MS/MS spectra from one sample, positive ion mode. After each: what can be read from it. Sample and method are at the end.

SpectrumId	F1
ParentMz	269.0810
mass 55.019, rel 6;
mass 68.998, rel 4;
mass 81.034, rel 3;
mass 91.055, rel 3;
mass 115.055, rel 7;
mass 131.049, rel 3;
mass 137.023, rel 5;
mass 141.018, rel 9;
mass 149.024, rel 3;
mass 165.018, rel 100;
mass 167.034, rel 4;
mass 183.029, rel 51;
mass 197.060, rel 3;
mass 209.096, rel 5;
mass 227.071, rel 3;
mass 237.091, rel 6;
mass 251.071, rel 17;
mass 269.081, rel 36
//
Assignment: C16H13O4+; most likely C16H12O4 as [M+H]+. No structure assigned. (p = 0.84). Collision energy 27.5.
Peak formulas, by exact mass: 269.081: precursor | 251.071: C16H11O3+ (loss of H2O) | 165.018: C8H5O4+ | 141.018: C6H5O4+ | 137.023: C7H5O3+ | 115.055: C9H7+ | 55.019: C3H3O+

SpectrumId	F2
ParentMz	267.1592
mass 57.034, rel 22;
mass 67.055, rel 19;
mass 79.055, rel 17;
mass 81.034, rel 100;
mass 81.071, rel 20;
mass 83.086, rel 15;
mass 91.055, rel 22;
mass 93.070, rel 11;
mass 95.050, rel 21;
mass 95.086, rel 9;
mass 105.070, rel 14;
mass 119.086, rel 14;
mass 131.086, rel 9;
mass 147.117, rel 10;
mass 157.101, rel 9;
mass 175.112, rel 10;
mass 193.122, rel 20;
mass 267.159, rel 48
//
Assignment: C15H23O4+; most likely C15H22O4 as [M+H]+. No structure assigned. (p = 0.75). Collision energy 27.5.
Peak formulas, by exact mass: 267.159: precursor | 193.122: C12H17O2+ (loss of C3H6O2) | 175.112: C12H15O+ (loss of C3H8O3) | 157.101: C12H13+ | 147.117: C11H15+ | 131.086: C10H11+ | 119.086: C9H11+ | 105.070: C8H9+ | 95.086: C7H11+ | 95.050: C6H7O+ | 93.070: C7H9+ | 91.055: C7H7+ | 83.086: C6H11+ | 81.071: C6H9+ | 81.034: C5H5O+ | 79.055: C6H7+ | 67.055: C5H7+ | 57.034: C3H5O+
Chance of each structure for C15H22O4 [M+H]+: O=C(CCCCCCCc1ccco1)OCC1CO1 (in silico) 0.14 | something else 0.86

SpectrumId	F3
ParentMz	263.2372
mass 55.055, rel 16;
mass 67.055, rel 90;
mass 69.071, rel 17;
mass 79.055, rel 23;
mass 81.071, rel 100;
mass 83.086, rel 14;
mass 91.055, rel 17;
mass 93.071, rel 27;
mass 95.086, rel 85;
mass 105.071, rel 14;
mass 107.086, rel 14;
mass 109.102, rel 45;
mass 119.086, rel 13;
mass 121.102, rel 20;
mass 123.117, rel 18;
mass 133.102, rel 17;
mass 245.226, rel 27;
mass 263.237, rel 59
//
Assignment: Ion formula C18H31O+; adduct and structure open. Likely class: Fatty Acyls. (p = 1.00). Collision energy 27.5.
Peak formulas, by exact mass: 263.237: precursor | 245.226: C18H29+ (loss of H2O) | 133.102: C10H13+ | 123.117: C9H15+ | 121.102: C9H13+ | 119.086: C9H11+ | 109.102: C8H13+ | 107.086: C8H11+ | 105.071: C8H9+ | 95.086: C7H11+ | 93.071: C7H9+ | 91.055: C7H7+ | 83.086: C6H11+ | 81.071: C6H9+ | 79.055: C6H7+ | 69.071: C5H9+ | 67.055: C5H7+ | 55.055: C4H7+

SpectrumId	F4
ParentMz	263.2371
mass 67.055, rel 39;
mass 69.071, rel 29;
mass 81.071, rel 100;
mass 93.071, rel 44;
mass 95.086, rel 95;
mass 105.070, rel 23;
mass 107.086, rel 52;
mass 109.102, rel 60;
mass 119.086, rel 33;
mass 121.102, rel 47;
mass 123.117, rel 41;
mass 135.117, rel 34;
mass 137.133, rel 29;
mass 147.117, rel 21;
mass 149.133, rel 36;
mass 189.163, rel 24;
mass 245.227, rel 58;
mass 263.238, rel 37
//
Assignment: Ion formula C18H31O+; adduct and structure open. Likely class: Fatty Acyls. (p = 1.00). Collision energy 27.5.
Peak formulas, by exact mass: 263.238: precursor | 245.227: C18H29+ (loss of H2O) | 189.163: C14H21+ (loss of C4H10O) | 149.133: C11H17+ | 147.117: C11H15+ | 137.133: C10H17+ | 135.117: C10H15+ | 123.117: C9H15+ | 121.102: C9H13+ | 119.086: C9H11+ | 109.102: C8H13+ | 107.086: C8H11+ | 105.070: C8H9+ | 95.086: C7H11+ | 93.071: C7H9+ | 81.071: C6H9+ | 69.071: C5H9+ | 67.055: C5H7+

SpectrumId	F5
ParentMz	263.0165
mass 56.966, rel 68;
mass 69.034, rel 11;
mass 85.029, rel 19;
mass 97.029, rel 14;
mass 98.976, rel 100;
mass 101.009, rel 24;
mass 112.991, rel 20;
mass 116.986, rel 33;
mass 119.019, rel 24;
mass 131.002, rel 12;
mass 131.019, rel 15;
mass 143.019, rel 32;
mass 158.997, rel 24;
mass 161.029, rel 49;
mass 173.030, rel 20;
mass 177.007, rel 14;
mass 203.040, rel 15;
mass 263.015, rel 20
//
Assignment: By mass alone: 97.029 C5H5O2+. Collision energy 27.5.

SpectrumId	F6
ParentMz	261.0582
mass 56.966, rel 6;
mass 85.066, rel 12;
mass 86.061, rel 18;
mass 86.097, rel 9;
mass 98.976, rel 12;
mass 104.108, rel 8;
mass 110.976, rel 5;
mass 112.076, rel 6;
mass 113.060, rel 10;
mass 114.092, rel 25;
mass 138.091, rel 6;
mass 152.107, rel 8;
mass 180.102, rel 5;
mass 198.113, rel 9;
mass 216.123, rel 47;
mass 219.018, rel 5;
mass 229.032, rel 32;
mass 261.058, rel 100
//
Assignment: Mass differences fit CH4O to 229.032. Collision energy 27.5.

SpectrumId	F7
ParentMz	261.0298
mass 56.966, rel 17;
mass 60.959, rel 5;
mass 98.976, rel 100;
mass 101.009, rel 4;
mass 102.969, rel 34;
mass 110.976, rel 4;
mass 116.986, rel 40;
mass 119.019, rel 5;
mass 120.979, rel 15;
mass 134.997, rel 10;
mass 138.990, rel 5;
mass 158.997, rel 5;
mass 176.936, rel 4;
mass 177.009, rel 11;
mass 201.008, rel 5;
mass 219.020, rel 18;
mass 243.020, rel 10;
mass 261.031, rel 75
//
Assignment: Probably not a sample metabolite as such: calcium adduct ion, CaC8H13O7+. (p = 0.66). Collision energy 27.5.

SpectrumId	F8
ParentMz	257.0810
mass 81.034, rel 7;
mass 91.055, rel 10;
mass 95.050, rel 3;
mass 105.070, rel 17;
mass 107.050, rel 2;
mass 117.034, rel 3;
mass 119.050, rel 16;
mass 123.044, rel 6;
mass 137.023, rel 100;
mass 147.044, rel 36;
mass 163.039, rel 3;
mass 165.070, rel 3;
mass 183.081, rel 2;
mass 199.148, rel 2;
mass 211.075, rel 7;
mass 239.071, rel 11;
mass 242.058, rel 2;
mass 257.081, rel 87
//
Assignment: [M+H]+ of C15H12O4; probably isoliquiritigenin, O=C(C=Cc1ccc(O)cc1)c1ccc(O)cc1O or a near isomer. Likely class: Linear 1,3-diarylpropanoids. (p = 0.85). Collision energy 27.5.
Peak formulas, by exact mass: 257.081: precursor | 239.071: C15H11O3+ (loss of H2O) | 211.075: C14H11O2+ (loss of CH2O2) | 147.044: C9H7O2+ | 137.023: C7H5O3+ | 123.044: C7H7O2+ | 119.050: C8H7O+ | 105.070: C8H9+ | 91.055: C7H7+ | 81.034: C5H5O+
Chance of each structure for C15H12O4 [M+H]+: isoliquiritigenin, O=C(C=Cc1ccc(O)cc1)c1ccc(O)cc1O 0.41 | Liquiritigenin, O=C1CC(c2ccc(O)cc2)Oc2cc(O)ccc21 0.12 | something else 0.47

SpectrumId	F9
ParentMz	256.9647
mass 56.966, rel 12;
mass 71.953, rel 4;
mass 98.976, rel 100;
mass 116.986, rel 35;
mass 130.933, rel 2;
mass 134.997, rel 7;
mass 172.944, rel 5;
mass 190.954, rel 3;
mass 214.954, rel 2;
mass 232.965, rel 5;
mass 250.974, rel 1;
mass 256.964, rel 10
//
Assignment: Reads as inorganic or metal-containing ion. (p = 0.80). Collision energy 27.5.

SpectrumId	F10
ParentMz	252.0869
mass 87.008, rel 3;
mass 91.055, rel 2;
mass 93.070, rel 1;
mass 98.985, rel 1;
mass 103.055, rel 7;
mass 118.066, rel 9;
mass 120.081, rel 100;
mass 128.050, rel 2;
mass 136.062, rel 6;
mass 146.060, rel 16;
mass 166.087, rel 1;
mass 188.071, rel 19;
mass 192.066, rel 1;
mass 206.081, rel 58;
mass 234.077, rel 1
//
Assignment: [M+H]+ of C12H13NO5, probably n-carboxyacetyl-d-phenylalanine, O=C(O)CC(=O)NC(Cc1ccccc1)C(=O)O. Likely class: Carboxylic acids and derivatives. (p = 0.75). Collision energy 27.5.
Peak formulas, by exact mass: 206.081: C11H12NO3+ (loss of CH2O2) | 188.071: C11H10NO2+ (loss of CH2O2 + H2O) | 146.060: C9H8NO+ | 120.081: C8H10N+ phenylalanine immonium | 118.066: C8H8N+ | 103.055: C8H7+
Chance of each structure for C12H13NO5 [M+H]+: n-carboxyacetyl-d-phenylalanine, O=C(O)CC(=O)NC(Cc1ccccc1)C(=O)O 0.75 | something else 0.25

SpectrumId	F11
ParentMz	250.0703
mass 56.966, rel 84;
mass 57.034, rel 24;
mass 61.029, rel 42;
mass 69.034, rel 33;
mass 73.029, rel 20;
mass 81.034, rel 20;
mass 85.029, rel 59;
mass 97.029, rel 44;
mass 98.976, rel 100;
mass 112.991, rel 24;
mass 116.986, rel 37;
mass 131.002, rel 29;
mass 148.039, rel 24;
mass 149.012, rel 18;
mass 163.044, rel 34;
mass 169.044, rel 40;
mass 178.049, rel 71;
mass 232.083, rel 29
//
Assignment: By mass alone: 97.029 C5H5O2+. Collision energy 27.5.

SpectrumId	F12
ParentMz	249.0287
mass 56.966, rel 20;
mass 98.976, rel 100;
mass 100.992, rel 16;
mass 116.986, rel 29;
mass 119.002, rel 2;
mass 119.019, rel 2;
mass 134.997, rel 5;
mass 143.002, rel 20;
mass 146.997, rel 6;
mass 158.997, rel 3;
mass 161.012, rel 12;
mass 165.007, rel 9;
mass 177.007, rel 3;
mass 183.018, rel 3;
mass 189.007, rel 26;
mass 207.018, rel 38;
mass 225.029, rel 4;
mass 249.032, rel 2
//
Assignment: Probably not a sample metabolite as such: calcium adduct ion, CaC7H13O7+. (p = 0.71). Collision energy 27.5.

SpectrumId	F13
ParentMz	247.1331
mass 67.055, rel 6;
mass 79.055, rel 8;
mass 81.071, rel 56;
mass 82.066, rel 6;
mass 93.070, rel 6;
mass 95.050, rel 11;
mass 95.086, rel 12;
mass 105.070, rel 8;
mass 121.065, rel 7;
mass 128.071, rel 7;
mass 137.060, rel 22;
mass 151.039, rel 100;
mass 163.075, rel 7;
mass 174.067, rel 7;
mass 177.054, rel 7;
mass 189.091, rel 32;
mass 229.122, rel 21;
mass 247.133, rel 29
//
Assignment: C15H19O3+; most likely C15H18O3 as [M+H]+. No structure assigned. (p = 0.85). Collision energy 27.5.
Peak formulas, by exact mass: 247.133: precursor | 229.122: C15H17O2+ (loss of H2O) | 189.091: C12H13O2+ (loss of C3H6O) | 177.054: C10H9O3+ (loss of C5H10) | 163.075: C10H11O2+ (loss of C5H8O) | 151.039: C8H7O3+ (loss of C7H12) | 137.060: C8H9O2+ | 121.065: C8H9O+ | 105.070: C8H9+ | 95.086: C7H11+ | 95.050: C6H7O+ | 93.070: C7H9+ | 81.071: C6H9+ | 79.055: C6H7+ | 67.055: C5H7+

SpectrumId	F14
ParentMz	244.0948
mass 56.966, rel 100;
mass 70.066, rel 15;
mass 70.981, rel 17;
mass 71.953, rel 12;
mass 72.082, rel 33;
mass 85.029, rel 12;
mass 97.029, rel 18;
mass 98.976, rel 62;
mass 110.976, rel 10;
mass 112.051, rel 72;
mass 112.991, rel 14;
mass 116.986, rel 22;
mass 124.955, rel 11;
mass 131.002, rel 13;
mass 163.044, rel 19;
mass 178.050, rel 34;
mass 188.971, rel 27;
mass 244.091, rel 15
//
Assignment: By mass alone: 112.051 C4H6N3O+, 97.029 C5H5O2+. Collision energy 27.5.

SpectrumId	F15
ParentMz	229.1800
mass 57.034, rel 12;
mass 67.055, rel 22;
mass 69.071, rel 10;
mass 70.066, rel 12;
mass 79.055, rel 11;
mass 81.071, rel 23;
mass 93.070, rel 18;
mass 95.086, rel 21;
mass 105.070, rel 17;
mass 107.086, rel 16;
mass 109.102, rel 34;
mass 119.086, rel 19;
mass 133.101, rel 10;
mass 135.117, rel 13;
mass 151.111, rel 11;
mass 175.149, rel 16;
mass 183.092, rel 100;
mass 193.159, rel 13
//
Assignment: Mass differences fit 2 H2O to 193.159, 3 H2O to 175.149. By mass alone: 109.102 C8H13+. Collision energy 27.5.

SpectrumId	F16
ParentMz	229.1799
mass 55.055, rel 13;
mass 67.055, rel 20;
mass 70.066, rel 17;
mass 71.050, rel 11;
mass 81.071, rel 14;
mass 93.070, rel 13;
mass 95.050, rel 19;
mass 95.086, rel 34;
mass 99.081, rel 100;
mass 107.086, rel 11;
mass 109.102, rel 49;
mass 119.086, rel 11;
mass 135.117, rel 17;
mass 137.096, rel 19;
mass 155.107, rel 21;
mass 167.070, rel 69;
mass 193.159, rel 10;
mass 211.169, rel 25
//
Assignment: Mass differences fit H2O to 211.169, 2 H2O to 193.159. By mass alone: 155.107 C9H15O2+, 109.102 C8H13+, 99.081 C6H11O+, 95.086 C7H11+. Collision energy 27.5.

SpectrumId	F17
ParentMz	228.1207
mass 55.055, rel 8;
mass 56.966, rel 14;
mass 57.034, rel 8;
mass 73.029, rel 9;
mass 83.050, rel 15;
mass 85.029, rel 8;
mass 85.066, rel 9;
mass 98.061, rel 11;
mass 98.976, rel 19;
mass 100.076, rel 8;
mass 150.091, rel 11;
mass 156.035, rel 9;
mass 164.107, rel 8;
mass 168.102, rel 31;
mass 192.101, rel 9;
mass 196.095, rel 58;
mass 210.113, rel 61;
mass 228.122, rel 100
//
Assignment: Mass differences fit CH4O to 196.095. By mass alone: 100.076 C5H10NO+. Collision energy 27.5.

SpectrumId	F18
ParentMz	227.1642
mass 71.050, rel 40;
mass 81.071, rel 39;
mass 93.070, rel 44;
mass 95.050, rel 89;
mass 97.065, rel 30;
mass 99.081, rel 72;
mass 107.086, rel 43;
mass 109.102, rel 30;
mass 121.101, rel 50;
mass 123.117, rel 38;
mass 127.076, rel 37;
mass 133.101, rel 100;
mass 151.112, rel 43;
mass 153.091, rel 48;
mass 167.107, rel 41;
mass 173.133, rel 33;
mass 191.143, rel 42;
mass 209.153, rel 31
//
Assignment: Mass differences fit H2O to 209.153, 2 H2O to 191.143, 3 H2O to 173.133. By mass alone: 167.107 C10H15O2+, 153.091 C9H13O2+, 151.112 C10H15O+, 127.076 C7H11O2+, 123.117 C9H15+, 121.101 C9H13+, 109.102 C8H13+, 107.086 C8H11+, 99.081 C6H11O+, 97.065 C6H9O+, 95.050 C6H7O+, 93.070 C7H9+. Collision energy 27.5.

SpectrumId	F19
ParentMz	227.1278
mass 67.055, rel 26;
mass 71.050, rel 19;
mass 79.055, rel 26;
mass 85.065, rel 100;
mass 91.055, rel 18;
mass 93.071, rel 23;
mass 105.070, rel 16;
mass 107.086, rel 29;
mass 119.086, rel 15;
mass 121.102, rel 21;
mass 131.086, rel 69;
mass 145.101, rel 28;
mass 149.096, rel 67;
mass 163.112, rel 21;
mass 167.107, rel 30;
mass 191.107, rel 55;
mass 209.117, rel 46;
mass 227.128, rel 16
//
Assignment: [M+H]+ of C12H18O4, probably 12-hydroxyjasmonic acid, O=C(O)CC1CCC(=O)C1CC=CCCO. Likely class: Fatty Acyls. (p = 0.88). Collision energy 27.5.
Peak formulas, by exact mass: 227.128: precursor | 209.117: C12H17O3+ (loss of H2O) | 191.107: C12H15O2+ (loss of 2 H2O) | 167.107: C10H15O2+ from *C1CCC(=O)C1CC=CCCO | 163.112: C11H15O+ (loss of CH2O2 + H2O) | 149.096: C10H13O+ (loss of C2H6O3) | 145.101: C11H13+ (loss of CH6O4) | 131.086: C10H11+ (loss of C2H8O4) | 121.102: C9H13+ | 119.086: C9H11+ | 107.086: C8H11+ | 105.070: C8H9+ | 93.071: C7H9+ | 91.055: C7H7+ | 85.065: C5H9O+ from *CC=CCCO | 79.055: C6H7+ | 71.050: C4H7O+ from *C=CCCO | 67.055: C5H7+
Chance of each structure for C12H18O4 [M+H]+: 12-hydroxyjasmonic acid, O=C(O)CC1CCC(=O)C1CC=CCCO 0.88 | 5-[2-(5-acetyloxolan-2-yl)ethyl]oxolan-2-one, CC(=O)C1CCC(CCC2CCC(=O)O2)O1 0.03 | something else 0.09

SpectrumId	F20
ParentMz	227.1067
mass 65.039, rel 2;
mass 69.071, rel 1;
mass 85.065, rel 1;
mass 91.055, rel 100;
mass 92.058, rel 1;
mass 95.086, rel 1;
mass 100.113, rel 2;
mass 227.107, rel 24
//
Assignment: C15H15O2+; most likely C15H14O2 as [M+H]+. No structure assigned. (p = 0.80). Collision energy 27.5.
Peak formulas, by exact mass: 227.107: precursor | 91.055: C7H7+
Chance of each structure for C15H14O2 [M+H]+: 1-(4-phenylmethoxyphenyl)ethanone, CC(=O)c1ccc(OCc2ccccc2)cc1 0.08 | Benzyl phenylacetate, O=C(Cc1ccccc1)OCc1ccccc1 0.03 | something else 0.89

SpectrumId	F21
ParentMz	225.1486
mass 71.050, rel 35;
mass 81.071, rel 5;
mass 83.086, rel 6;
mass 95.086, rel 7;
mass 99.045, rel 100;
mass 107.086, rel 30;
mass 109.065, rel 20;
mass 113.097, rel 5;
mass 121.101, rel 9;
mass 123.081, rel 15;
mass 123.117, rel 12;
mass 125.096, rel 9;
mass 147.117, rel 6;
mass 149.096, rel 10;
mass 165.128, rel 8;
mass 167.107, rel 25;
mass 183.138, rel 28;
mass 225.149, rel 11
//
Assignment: C13H21O3+; most likely C13H20O3 as [M+H]+. No structure assigned. (p = 0.84). Collision energy 27.5.
Peak formulas, by exact mass: 225.149: precursor | 183.138: C11H19O2+ (loss of C2H2O) | 167.107: C10H15O2+ (loss of C3H6O) | 165.128: C11H17O+ (loss of C2H4O2) | 149.096: C10H13O+ (loss of C3H8O2) | 147.117: C11H15+ (loss of C2H6O3) | 125.096: C8H13O+ | 123.117: C9H15+ | 123.081: C8H11O+ | 121.101: C9H13+ | 113.097: C7H13O+ | 109.065: C7H9O+ | 107.086: C8H11+ | 99.045: C5H7O2+ | 95.086: C7H11+ | 83.086: C6H11+ | 81.071: C6H9+ | 71.050: C4H7O+

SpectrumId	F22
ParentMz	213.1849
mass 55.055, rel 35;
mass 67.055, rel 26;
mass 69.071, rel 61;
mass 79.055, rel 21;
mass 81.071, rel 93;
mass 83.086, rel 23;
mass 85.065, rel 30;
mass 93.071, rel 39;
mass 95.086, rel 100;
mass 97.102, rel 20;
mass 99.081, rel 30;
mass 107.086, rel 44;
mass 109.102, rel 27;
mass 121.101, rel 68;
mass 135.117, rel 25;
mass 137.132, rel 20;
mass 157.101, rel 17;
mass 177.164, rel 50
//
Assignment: C13H25O2+; most likely C13H24O2 as [M+H]+. No structure assigned. (p = 0.90). Collision energy 27.5.
Peak formulas, by exact mass: 177.164: C13H21+ (loss of 2 H2O) | 137.132: C10H17+ (loss of C3H8O2) | 135.117: C10H15+ (loss of C3H10O2) | 109.102: C8H13+ | 107.086: C8H11+ | 99.081: C6H11O+ | 97.102: C7H13+ | 95.086: C7H11+ | 93.071: C7H9+ | 85.065: C5H9O+ | 83.086: C6H11+ | 81.071: C6H9+ | 79.055: C6H7+ | 69.071: C5H9+ | 67.055: C5H7+ | 55.055: C4H7+

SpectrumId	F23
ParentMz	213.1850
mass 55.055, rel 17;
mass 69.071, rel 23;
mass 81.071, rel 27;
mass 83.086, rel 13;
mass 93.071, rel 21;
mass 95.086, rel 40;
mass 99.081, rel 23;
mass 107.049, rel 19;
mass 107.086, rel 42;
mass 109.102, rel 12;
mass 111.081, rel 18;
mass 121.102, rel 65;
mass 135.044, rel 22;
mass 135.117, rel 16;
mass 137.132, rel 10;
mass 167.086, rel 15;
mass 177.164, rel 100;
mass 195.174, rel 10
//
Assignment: C13H25O2+; most likely C13H24O2 as [M+H]+. No structure assigned. (p = 0.86). Collision energy 27.5.
Peak formulas, by exact mass: 195.174: C13H23O+ (loss of H2O) | 177.164: C13H21+ (loss of 2 H2O) | 137.132: C10H17+ (loss of C3H8O2) | 135.117: C10H15+ (loss of C3H10O2) | 111.081: C7H11O+ | 109.102: C8H13+ | 107.086: C8H11+ | 99.081: C6H11O+ | 95.086: C7H11+ | 93.071: C7H9+ | 83.086: C6H11+ | 81.071: C6H9+ | 69.071: C5H9+ | 55.055: C4H7+

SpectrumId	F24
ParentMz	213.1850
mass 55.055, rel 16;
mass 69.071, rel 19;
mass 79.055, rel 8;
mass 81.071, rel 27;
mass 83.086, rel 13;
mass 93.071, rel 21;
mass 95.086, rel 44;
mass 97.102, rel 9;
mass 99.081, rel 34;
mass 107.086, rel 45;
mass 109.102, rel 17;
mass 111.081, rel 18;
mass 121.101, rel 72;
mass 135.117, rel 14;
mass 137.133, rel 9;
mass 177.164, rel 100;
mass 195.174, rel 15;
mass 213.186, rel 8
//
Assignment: C13H25O2+; most likely C13H24O2 as [M+H]+. No structure assigned. (p = 0.89). Collision energy 27.5.
Peak formulas, by exact mass: 213.186: precursor | 195.174: C13H23O+ (loss of H2O) | 177.164: C13H21+ (loss of 2 H2O) | 137.133: C10H17+ (loss of C3H8O2) | 135.117: C10H15+ (loss of C3H10O2) | 111.081: C7H11O+ | 109.102: C8H13+ | 107.086: C8H11+ | 99.081: C6H11O+ | 97.102: C7H13+ | 95.086: C7H11+ | 93.071: C7H9+ | 83.086: C6H11+ | 81.071: C6H9+ | 79.055: C6H7+ | 69.071: C5H9+ | 55.055: C4H7+

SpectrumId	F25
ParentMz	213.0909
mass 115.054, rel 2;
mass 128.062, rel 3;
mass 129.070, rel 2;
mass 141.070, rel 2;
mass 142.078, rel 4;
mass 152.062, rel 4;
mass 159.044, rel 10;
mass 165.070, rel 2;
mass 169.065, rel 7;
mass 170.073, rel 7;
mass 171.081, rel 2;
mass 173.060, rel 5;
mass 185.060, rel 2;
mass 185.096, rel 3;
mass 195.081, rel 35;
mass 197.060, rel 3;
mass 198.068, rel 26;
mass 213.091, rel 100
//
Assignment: Ion formula probably C14H13O2+. This spectrum alone may not be enough to confirm it. (p = 0.77). Collision energy 27.5.
Peak formulas, by exact mass: 213.091: precursor | 198.068: C13H10O2+• | 197.060: C13H9O2+ (loss of CH4) | 195.081: C14H11O+ (loss of H2O) | 185.096: C13H13O+ (loss of CO) | 185.060: C12H9O2+ (loss of C2H4) | 173.060: C11H9O2+ (loss of C3H4) | 171.081: C12H11O+ (loss of C2H2O) | 170.073: C12H10O+• | 169.065: C12H9O+ (loss of C2H4O) | 165.070: C13H9+ (loss of CH4O2) | 159.044: C10H7O2+ (loss of C4H6) | 152.062: C12H8+• | 142.078: C11H10+• | 141.070: C11H9+ (loss of C3H4O2) | 129.070: C10H9+ (loss of C4H4O2) | 115.054: C9H7+ (loss of C5H6O2)

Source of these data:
Study organism: Amorpha fruticosa
Instrument: Q Exactive
Project: Reference metabolome of Amorpha fruticosa, several tissues, redundant spectra removed
